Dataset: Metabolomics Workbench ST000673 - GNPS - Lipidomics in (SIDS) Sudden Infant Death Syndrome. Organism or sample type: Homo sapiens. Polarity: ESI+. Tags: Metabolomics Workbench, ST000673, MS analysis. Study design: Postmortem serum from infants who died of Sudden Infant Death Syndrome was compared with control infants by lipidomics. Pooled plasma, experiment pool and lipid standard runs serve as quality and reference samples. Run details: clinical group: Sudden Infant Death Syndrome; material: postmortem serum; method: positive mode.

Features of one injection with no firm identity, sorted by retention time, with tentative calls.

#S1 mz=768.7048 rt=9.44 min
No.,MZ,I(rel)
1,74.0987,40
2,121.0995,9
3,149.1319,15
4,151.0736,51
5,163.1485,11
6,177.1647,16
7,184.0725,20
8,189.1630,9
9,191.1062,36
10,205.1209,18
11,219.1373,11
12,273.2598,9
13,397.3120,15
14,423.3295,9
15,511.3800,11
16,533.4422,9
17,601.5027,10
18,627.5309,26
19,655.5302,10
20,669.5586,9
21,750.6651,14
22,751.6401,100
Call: Low-mass fragments fit 163.1485 C12H19+, 149.1319 C11H17+.

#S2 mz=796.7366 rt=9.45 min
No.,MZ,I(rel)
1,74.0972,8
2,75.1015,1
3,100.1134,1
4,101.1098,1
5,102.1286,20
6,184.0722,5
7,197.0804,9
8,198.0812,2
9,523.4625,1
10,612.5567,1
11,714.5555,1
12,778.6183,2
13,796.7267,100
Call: Low-mass fragments fit 102.1286 C6H16N+, 74.0972 C4H12N+.

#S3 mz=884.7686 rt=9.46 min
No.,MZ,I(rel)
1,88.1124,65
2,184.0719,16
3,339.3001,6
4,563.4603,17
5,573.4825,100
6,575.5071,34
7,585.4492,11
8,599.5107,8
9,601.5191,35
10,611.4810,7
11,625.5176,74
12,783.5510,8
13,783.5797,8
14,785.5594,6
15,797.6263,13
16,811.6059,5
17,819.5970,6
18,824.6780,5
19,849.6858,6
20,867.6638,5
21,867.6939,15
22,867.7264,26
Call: Ion formula C56H102NO6+; adduct and structure open. This scan alone may not settle the call.
Annotated peaks: 575.5071 C37H67O4+; 585.4492 C37H61O5+; 601.5191 C39H69O4+; 625.5176 C41H69O4+

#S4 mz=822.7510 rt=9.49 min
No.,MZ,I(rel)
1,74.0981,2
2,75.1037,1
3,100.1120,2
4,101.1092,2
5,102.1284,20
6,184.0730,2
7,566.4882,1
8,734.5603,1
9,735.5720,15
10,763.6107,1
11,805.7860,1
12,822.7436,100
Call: Low-mass fragments fit 102.1284 C6H16N+, 100.1120 C6H14N+.

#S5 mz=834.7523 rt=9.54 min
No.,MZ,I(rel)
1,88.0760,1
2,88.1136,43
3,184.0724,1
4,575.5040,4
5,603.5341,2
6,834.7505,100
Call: Ion formula probably C52H100NO6+. This scan alone may not settle the call.

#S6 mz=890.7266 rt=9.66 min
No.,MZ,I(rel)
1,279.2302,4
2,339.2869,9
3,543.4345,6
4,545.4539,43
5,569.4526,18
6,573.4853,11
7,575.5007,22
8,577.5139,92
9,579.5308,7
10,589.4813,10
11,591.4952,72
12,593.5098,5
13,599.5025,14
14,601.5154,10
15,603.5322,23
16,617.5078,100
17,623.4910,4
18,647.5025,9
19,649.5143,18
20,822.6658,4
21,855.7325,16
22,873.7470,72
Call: Ion formula C57H96NO6+; adduct and structure open. This scan alone may not settle the call.

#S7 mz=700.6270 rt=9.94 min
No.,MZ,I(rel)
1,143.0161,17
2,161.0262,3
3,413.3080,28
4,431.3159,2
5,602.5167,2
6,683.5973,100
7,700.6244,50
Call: [M+NH4]+ of C42H82O4S; a weak lead is octadecyl 3-(3-octadecoxy-3-oxopropyl)sulfanylpropanoate, CCCCCCCCCCCCCCCCCCOC(=O)CCSCCC(=O)OCCCCCCCCCCCCCCCCCC or something close to it.
Annotated peaks: 143.0161 C6H7O2S+; 683.5973 C42H83O4S+ (loss of NH3); 700.6244 C42H86NO4S+ (precursor)
Ranked candidates for C42H82O4S [M+NH4]+: octadecyl 3-(3-octadecoxy-3-oxopropyl)sulfanylpropanoate, CCCCCCCCCCCCCCCCCCOC(=O)CCSCCC(=O)OCCCCCCCCCCCCCCCCCC (52%); CC(C)CCCCCCCCCCCCCCCOC(=O)CCSCCC(=O)OCCCCCCCCCCCCCCCC(C)C (11%); not listed (37%)

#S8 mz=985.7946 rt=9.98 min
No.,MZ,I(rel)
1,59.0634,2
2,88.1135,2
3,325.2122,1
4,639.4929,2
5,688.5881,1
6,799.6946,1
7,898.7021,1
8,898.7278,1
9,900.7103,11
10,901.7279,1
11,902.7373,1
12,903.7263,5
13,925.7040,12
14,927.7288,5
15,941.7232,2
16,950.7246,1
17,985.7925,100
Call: Ion formula C63H105N2O6+; adduct and structure open. This ion alone may not settle the call.
Annotated peaks: 325.2122 C17H29N2O4+; 688.5881 C43H78NO5+; 898.7278 C59H96NO5+ (loss of C4H9NO); 900.7103 C58H94NO6+ (loss of C5H11N); 901.7279 C59H97O6+ (loss of C4H8N2); 902.7373 C62H96NO3+ (loss of CH9NO3); 903.7263 C62H95O4+ (loss of CH10N2O2); 927.7288 C60H97NO6+•; 985.7925 C63H105N2O6+ (precursor)
